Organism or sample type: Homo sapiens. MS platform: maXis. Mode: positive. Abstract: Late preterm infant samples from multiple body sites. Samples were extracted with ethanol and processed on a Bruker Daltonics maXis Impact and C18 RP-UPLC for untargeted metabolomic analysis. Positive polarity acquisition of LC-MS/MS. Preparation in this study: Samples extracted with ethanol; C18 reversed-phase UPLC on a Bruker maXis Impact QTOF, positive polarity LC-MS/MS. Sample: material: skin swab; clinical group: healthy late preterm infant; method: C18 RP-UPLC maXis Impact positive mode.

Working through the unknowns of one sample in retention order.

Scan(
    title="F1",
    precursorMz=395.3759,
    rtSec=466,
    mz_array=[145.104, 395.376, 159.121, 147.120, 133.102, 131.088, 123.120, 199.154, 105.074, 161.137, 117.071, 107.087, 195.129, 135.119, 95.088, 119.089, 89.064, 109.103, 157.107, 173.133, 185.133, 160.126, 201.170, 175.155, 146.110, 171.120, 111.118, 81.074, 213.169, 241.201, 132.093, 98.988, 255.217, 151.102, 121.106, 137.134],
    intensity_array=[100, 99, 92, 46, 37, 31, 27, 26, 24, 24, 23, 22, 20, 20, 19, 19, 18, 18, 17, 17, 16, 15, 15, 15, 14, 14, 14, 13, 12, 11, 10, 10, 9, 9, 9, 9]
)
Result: Small ions: 137.134 C10H17+, 107.087 C8H11+.

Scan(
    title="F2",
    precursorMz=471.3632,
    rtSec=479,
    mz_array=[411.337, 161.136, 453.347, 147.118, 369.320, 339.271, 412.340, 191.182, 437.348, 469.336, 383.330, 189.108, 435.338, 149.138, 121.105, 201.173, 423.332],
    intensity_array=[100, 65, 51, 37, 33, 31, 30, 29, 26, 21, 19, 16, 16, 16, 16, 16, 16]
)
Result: Ion formula probably C29H47N2O3+. A better scan would help confirm this.

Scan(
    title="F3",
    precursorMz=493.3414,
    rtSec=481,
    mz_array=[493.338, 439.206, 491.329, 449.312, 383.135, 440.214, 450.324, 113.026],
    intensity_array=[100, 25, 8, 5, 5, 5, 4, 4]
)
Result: Ion formula probably C29H46N2NaO3+. Another ion of the same compound would help confirm this.

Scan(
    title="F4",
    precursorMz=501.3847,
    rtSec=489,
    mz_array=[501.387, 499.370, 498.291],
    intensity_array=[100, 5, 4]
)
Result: Ion formula probably C32H51O4+. What was isolated is the M+2 isotope of that ion.

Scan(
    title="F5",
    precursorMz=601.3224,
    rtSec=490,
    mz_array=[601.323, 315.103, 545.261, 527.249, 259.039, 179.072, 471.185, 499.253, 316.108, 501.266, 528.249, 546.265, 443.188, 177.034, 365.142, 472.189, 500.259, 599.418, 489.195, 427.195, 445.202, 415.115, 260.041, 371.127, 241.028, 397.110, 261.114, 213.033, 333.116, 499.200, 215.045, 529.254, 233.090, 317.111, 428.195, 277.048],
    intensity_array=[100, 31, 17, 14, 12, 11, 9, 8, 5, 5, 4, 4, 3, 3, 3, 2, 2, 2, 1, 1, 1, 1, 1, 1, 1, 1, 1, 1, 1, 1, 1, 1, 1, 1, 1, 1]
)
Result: Neutral losses: C4H8 to 545.261. Formula candidates: C30H49O12+ 0.16.

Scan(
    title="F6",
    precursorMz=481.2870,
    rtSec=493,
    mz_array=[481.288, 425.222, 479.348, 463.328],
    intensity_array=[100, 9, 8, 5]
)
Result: Ion formula probably C32H37N2O2+. A better scan would help confirm this.

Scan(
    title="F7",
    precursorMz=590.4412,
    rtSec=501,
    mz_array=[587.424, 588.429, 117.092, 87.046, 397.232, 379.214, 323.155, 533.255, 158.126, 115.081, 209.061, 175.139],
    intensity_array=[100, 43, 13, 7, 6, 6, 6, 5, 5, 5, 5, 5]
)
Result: Small ions: 158.126 C7H16N3O+, 117.092 C6H13O2+.

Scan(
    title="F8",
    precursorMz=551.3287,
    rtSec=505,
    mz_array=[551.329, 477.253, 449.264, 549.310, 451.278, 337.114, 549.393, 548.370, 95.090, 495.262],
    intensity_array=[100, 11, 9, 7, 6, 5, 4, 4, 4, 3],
    label=["C33H44FN2O4+ (precursor)", "C29H34FN2O3+ loss of C4H10O", "C29H37O4+", "", "", "C19H17N2O4+", "", "", "", "C29H36FN2O4+ loss of C4H8"]
)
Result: C33H44FN2O4+; most likely C33H43FN2O4 as [M+H]+. No structure assigned. A better scan would help confirm this. (p = 0.71).
Possible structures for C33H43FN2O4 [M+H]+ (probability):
Cc1nc2c(cc(C3CCC(C)(C)CC3)n2C)c(-c2cc(F)c3c(c2C)CCCO3)c1C(OC(C)(C)C)C(=O)O 0.27
something else 0.73

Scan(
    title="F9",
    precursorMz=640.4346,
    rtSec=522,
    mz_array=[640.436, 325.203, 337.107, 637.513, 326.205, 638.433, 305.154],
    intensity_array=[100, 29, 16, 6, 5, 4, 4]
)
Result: Formula candidates: C35H63NO7P+ 0.11.

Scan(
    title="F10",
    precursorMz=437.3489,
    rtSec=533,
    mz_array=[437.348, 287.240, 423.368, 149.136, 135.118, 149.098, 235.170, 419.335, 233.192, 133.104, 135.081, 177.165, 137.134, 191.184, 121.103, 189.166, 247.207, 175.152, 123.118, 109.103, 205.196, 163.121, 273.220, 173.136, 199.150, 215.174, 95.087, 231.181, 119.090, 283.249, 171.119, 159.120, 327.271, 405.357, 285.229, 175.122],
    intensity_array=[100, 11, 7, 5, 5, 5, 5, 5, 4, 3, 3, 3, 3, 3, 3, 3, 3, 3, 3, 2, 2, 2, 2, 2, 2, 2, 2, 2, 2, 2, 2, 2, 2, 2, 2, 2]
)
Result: Neutral losses: H2O to 419.335. Small ions: 135.118 C10H15+, 123.118 C9H15+, 109.103 C8H13+.

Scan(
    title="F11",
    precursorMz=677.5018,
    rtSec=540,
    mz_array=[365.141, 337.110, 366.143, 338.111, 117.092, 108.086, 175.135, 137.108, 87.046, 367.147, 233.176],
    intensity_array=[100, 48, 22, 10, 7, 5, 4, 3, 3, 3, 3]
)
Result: Ion formula probably C37H70N2NaO7+. A better scan would help confirm this.

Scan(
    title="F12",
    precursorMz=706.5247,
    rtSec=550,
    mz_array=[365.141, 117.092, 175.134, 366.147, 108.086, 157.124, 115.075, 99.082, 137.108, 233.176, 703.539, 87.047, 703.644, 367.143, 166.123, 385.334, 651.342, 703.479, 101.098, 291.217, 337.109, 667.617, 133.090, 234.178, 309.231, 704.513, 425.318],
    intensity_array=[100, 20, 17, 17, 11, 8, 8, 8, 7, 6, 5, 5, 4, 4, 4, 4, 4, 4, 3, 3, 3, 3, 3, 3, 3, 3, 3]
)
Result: Small ions: 137.108 C8H13N2+, 117.092 C6H13O2+.

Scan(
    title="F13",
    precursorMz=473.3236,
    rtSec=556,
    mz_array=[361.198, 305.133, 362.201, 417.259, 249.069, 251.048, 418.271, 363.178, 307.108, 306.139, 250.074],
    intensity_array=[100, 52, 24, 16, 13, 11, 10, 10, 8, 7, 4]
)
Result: Ion formula probably C29H46O3P+. A better scan would help confirm this.

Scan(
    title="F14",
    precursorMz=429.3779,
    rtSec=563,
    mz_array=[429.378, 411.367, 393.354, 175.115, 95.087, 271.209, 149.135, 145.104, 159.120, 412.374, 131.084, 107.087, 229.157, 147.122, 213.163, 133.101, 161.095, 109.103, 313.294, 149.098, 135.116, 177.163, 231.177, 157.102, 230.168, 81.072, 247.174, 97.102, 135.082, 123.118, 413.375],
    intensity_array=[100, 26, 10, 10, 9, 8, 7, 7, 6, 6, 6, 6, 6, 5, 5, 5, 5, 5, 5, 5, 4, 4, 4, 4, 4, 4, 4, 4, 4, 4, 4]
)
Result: Neutral losses: H2O to 411.367, 2 H2O to 393.354. Small ions: 123.118 C9H15+, 107.087 C8H11+, 97.102 C7H13+.

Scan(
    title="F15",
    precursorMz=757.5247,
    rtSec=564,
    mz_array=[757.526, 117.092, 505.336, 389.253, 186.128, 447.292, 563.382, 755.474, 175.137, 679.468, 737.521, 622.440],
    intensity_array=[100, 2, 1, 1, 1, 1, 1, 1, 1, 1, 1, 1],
    label=["C42H75N2NaO6P+ (precursor)", "C6H13O2+", "", "", "C13H16N+", "", "", "", "", "", "", ""]
)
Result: Ion formula probably C42H75N2NaO6P+. Another ion of the same compound would help confirm this. (p = 0.86)

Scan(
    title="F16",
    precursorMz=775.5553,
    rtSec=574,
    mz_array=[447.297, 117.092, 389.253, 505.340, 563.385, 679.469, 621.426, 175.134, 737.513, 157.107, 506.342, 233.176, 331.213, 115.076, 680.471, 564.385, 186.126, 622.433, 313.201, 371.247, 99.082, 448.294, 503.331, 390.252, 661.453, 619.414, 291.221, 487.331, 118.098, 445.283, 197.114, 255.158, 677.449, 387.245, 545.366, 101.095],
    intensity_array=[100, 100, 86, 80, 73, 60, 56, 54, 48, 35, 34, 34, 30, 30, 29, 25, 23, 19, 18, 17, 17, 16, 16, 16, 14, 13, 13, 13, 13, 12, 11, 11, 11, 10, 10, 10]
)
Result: Small ions: 117.092 C6H13O2+, 99.082 C6H11O+.
